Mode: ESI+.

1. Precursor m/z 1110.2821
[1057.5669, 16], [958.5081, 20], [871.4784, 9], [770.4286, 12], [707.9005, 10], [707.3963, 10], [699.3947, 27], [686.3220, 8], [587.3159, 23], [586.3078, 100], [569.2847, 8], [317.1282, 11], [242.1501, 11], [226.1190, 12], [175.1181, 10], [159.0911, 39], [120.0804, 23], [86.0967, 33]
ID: Low-mass fragments fit 120.0804 C8H10N+, 86.0967 C5H12N+. No confident formula. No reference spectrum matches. It comes off at 4.7 min. CE 25.

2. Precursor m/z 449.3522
[449.3516, 100] precursor, [431.3388, 1], [379.2744, 1], [351.2411, 1], [337.2263, 1], [323.2109, 1], [309.1936, 1], [295.1801, 2] C19H23N2O+ (loss of C11H22), [281.1646, 1], [267.1487, 1], [253.1327, 1], [185.1070, 34] C12H13N2+, [184.0990, 1], [183.0914, 8] C12H11N2+, [111.1170, 1], [97.1013, 1], [83.0860, 1], [81.0703, 1]
ID: Likely the lipid FA 18:1 amide of n-phenyl-1,4-benzenediamine (C30H44N2O, [M+H]+). It comes off at 5.0 min. CE 25.

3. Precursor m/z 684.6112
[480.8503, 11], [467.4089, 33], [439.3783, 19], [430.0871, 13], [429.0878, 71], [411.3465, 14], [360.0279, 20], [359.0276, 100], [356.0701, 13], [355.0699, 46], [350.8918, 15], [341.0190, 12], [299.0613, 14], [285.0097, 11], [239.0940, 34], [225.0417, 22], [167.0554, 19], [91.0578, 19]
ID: Reads as siloxane background ion. It comes off at 4.9 min. CE 25.

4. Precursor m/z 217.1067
[217.1058, 100] precursor, [199.0957, 9] C10H15O4+ (loss of H2O), [173.0805, 54] C8H13O4+ (loss of C2H4O), [161.1317, 4], [155.0700, 62] C8H11O3+ (loss of C2H6O2), [147.1175, 4], [143.0701, 4] C7H11O3+ (loss of C3H6O2), [135.1164, 3], [133.1012, 5], [129.0545, 9] C6H9O3+ (loss of C4H8O2), [121.1007, 2], [119.0852, 3] C9H11+ (loss of CH6O5), [111.0441, 24] C6H7O2+ (loss of C4H10O3), [101.0600, 4] C5H9O2+ (loss of C5H8O3), [90.9770, 19], [89.0599, 7] C4H9O2+ (loss of C6H8O3), [83.0855, 3] C6H11+ (loss of C4H6O5), [80.9482, 49]
ID: C10H17O5+; most likely C10H16O5 as [M+H]+. No structure assigned. It comes off at 5.4 min. CE 25.
Possible structures (probability): Lactone G (AA-DEG), O=C1CCCCC(=O)OCCOCCO1 as [M+H]+, p=29%; bis(2-hydroxyethyl) hexanedioate, O=C(CCCCC(=O)OCCO)OCCO as [M+H-H2O]+, p=5%; none of these, p=66%

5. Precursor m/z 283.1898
[283.1913, 23] precursor, [266.2555, 85], [265.2157, 43], [265.1792, 60] C16H25O3+ (loss of H2O), [248.2449, 100], [247.1695, 49] C16H23O2+ (loss of 2 H2O), [149.1322, 27] C11H17+ (loss of C5H10O4), [135.1166, 23] C10H15+ (loss of C6H12O4), [133.0857, 35], [123.1169, 28] C9H15+ (loss of C7H12O4), [121.1009, 27] C9H13+ (loss of C7H14O4), [111.1168, 28] C8H15+ (loss of C8H12O4), [109.1010, 39] C8H13+ (loss of C8H14O4), [97.1013, 42] C7H13+ (loss of C9H14O4), [95.0858, 44] C7H11+ (loss of C9H16O4), [89.0602, 40], [83.0860, 42] C6H11+, [81.0703, 46] C6H9+
ID: Tentative composition C16H27O4+. The spectrum may be mixed. It comes off at 5.1 min. CE 25.

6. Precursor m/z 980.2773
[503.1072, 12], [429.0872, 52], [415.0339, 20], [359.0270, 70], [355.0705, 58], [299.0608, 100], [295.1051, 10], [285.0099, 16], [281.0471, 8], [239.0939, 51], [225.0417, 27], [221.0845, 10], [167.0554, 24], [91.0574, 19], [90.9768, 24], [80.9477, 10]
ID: Reads as siloxane background ion. It comes off at 5.3 min. CE 25.

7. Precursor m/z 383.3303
[383.3296, 100] precursor, [365.3234, 2], [360.0276, 2], [327.0789, 2], [246.9453, 4], [215.7723, 2], [164.9203, 2], [155.1425, 2] C10H19O+, [127.1114, 2] C8H15O+, [109.1013, 4] C8H13+, [97.1016, 2] C7H13+, [95.0857, 5] C7H11+, [90.9768, 8], [85.1013, 3] C6H13+, [83.0858, 2] C6H11+, [82.9452, 3], [81.0703, 7] C6H9+, [80.9482, 4]
ID: Tentative composition C27H43O+. This spectrum alone may not be enough to confirm it. It comes off at 5.1 min. CE 25.
Possible structures (probability): 3,5-cholestadien-7-one, CC(C)CCCC(C)C1CCC2C3C(=O)C=C4C=CCCC4(C)C3CCC12C as [M+H]+, p=32%; CC(C)CCCC(C)C1CCC2C3=CC=C4CC(=O)CCC4(C)C3CCC21C as [M+H]+, p=8%; 7-Oxocholesterol, CC(C)CCCC(C)C1CCC2C3C(=O)C=C4CC(O)CCC4(C)C3CCC12C as [M+H-H2O]+, p=3%; CC(C)CCCC(C)C1CCC2C3C(C=O)=C4C=CCCC4(C)C3CCC12C as [M+H]+, p=3%; none of these, p=54%

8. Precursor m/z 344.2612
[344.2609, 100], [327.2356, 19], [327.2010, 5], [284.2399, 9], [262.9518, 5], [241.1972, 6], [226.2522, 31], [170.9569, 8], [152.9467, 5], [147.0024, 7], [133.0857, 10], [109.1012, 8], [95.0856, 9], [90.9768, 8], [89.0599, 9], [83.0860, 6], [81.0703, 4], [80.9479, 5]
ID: Mass differences fit NH3 to 327.2356, C2H4O2 to 284.2399. Low-mass fragments fit 133.0857 C6H13O3+, 109.1012 C8H13+, 95.0856 C7H11+, 89.0599 C4H9O2+, 83.0860 C6H11+, 81.0703 C6H9+. No confident formula. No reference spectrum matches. It comes off at 5.1 min. CE 25.

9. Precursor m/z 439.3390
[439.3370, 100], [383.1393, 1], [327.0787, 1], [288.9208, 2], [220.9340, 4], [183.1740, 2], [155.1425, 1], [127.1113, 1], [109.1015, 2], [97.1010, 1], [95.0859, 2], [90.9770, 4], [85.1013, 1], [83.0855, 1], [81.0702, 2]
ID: Low-mass fragments fit 127.1113 C8H15O+, 109.1015 C8H13+, 97.1010 C7H13+, 95.0859 C7H11+, 85.1013 C6H13+, 83.0855 C6H11+, 81.0702 C6H9+. No confident formula. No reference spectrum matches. It comes off at 5.0 min. CE 25.

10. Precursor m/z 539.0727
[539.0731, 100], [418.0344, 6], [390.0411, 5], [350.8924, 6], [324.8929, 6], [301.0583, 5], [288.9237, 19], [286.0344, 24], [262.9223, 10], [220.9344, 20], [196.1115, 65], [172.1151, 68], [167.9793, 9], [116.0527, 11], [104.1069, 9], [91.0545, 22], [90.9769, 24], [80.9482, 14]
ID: Low-mass fragments fit 104.1069 C5H14NO+, 91.0545 C7H7+. No confident formula. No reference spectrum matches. It comes off at 5.3 min. CE 25.

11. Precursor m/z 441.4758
[441.4772, 100] precursor, [418.9949, 3], [391.1232, 3], [288.9207, 6], [284.2931, 6], [256.2629, 99] C16H34NO+ (loss of C12H27N), [256.2325, 5], [230.2474, 34] C14H32NO+, [228.2316, 6] C14H30NO+, [220.9337, 12], [216.7702, 2], [212.2367, 42] C14H30N+, [107.9671, 3], [90.9769, 11], [85.1012, 2], [83.0856, 2], [81.0702, 3], [80.9478, 3]
ID: C28H61N2O+; most likely C28H60N2O as [M+H]+. No structure assigned. It comes off at 4.8 min. CE 25.
Possible structures for C28H60N2O [M+H]+ (probability): CCCCCCCCCCCCNCCN(CCO)CCCCCCCCCCCC (in silico), p=12%; none of these, p=88%

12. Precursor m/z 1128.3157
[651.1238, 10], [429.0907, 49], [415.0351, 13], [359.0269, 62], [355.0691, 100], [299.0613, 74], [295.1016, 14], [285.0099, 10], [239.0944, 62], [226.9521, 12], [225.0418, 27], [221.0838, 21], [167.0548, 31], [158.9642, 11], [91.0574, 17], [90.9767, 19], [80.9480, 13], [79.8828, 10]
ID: Reads as siloxane background ion. It comes off at 5.2 min. CE 25.

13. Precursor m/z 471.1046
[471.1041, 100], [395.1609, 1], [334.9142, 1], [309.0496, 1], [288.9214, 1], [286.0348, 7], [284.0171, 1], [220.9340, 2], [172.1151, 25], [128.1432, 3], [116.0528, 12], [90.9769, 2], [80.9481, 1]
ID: Low-mass fragments fit 128.1432 C8H18N+. No confident formula. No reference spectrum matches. It comes off at 5.4 min. CE 25.

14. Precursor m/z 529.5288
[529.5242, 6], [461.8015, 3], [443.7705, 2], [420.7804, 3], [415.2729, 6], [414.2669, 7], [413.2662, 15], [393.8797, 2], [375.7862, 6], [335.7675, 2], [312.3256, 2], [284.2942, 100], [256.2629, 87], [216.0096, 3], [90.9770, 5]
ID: Candidate ion formulas, none certain: C32H69N2O3+ 0.70. Top candidate: [M+H]+ of C32H68N2O3. Under C32H69N2O3+: fragments: 284.2942 C18H38NO+, 256.2629 C16H34NO+. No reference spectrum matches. It comes off at 4.8 min. CE 25.

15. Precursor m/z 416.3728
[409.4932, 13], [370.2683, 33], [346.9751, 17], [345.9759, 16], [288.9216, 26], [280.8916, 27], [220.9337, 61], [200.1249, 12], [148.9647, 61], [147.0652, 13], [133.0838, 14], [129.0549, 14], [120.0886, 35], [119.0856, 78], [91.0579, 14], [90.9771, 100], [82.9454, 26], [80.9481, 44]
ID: Low-mass fragments fit 147.0652 C6H11O4+, 129.0549 C6H9O3+, 119.0856 C9H11+. No confident formula. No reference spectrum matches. It comes off at 4.9 min. CE 25.

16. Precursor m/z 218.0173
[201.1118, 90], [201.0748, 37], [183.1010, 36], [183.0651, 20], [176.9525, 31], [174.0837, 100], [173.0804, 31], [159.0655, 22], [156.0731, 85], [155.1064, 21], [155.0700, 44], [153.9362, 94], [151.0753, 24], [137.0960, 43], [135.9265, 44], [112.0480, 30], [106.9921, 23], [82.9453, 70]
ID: No confident formula. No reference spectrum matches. It comes off at 4.7 min. CE 25.

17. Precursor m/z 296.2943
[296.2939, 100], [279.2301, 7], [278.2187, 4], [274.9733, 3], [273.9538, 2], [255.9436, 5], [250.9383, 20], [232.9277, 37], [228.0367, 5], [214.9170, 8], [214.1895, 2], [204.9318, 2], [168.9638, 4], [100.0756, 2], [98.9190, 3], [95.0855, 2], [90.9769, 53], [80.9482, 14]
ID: Tentative composition C19H38NO+. This spectrum alone may not be enough to confirm it. Some main peaks are unassigned, so the spectrum may be mixed. The spectrum may be mixed. It comes off at 5.2 min. CE 25.

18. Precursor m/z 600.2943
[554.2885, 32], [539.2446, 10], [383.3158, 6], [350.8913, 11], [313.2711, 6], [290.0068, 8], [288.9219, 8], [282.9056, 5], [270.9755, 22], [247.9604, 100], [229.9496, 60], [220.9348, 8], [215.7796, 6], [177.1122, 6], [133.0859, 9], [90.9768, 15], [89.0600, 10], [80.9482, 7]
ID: Low-mass fragments fit 133.0859 C6H13O3+, 89.0600 C4H9O2+. No confident formula. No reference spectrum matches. It comes off at 5.0 min. CE 25.

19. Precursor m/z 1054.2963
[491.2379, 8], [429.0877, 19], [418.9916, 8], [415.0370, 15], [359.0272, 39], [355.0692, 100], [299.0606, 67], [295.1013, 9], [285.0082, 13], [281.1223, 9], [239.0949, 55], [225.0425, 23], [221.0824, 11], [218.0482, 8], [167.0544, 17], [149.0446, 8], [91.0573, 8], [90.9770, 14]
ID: Reads as siloxane background ion. It comes off at 5.2 min. CE 25.

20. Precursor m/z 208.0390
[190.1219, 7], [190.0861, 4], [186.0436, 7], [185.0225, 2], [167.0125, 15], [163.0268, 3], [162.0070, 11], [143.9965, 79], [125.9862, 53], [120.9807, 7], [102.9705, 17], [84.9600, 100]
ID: Probably not a sample metabolite as such: calcium adduct ion, CaC7H10N3O2+. It comes off at 5.3 min. CE 25.

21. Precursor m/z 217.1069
[217.1058, 100] precursor, [200.0994, 3], [199.0956, 9] C10H15O4+ (loss of H2O), [173.0805, 55] C8H13O4+ (loss of C2H4O), [161.1318, 4], [155.0699, 58] C8H11O3+ (loss of C2H6O2), [147.1165, 5], [143.0698, 5] C7H11O3+ (loss of C3H6O2), [133.1018, 4], [129.0547, 8] C6H9O3+ (loss of C4H8O2), [121.1007, 3] C9H13+ (loss of CH4O5), [111.0441, 21] C6H7O2+ (loss of C4H10O3), [101.0596, 3] C5H9O2+ (loss of C5H8O3), [95.0855, 3] C7H11+ (loss of C3H6O5), [90.9769, 16], [89.0600, 7] C4H9O2+ (loss of C6H8O3), [83.0857, 3] C6H11+ (loss of C4H6O5), [80.9482, 41]
ID: C10H17O5+; most likely C10H16O5 as [M+H]+. No structure assigned. It comes off at 5.0 min. CE 25.
Possible structures (probability): Lactone G (AA-DEG), O=C1CCCCC(=O)OCCOCCO1 as [M+H]+, p=29%; bis(2-hydroxyethyl) hexanedioate, O=C(CCCCC(=O)OCCO)OCCO as [M+H-H2O]+, p=5%; none of these, p=66%

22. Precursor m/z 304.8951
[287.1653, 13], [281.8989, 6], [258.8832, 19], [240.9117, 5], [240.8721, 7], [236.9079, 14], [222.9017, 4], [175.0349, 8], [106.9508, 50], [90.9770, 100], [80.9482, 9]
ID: Reads as inorganic or metal-containing ion. This scan alone may not settle the call. It comes off at 5.2 min. CE 25.

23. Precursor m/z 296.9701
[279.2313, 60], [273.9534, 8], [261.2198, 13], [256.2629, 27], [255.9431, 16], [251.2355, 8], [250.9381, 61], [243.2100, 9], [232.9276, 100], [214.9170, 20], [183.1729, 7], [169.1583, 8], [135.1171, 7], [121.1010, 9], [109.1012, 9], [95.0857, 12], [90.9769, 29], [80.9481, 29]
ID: Low-mass fragments fit 95.0857 C7H11+. No confident formula. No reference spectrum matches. The spectrum may be mixed. It comes off at 5.2 min. CE 25.

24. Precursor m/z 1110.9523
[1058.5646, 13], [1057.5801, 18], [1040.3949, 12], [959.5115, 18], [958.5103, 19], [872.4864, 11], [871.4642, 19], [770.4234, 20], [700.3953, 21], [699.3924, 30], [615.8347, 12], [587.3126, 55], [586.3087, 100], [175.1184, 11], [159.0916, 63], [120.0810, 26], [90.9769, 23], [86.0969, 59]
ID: Low-mass fragments fit 159.0916 C10H11N2+, 120.0810 C8H10N+, 86.0969 C5H12N+. No confident formula. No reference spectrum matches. It comes off at 4.7 min. CE 25.

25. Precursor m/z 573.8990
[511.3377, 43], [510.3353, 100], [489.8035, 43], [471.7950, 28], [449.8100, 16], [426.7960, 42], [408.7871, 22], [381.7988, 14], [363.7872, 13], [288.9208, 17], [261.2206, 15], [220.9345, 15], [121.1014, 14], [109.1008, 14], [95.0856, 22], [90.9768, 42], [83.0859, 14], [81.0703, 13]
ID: Reads as inorganic or metal-containing ion. This scan alone may not settle the call. It comes off at 5.2 min. CE 25.

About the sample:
Source: Homo sapiens
Acquired on: ABI Sciex 6600 TripleTOF
Study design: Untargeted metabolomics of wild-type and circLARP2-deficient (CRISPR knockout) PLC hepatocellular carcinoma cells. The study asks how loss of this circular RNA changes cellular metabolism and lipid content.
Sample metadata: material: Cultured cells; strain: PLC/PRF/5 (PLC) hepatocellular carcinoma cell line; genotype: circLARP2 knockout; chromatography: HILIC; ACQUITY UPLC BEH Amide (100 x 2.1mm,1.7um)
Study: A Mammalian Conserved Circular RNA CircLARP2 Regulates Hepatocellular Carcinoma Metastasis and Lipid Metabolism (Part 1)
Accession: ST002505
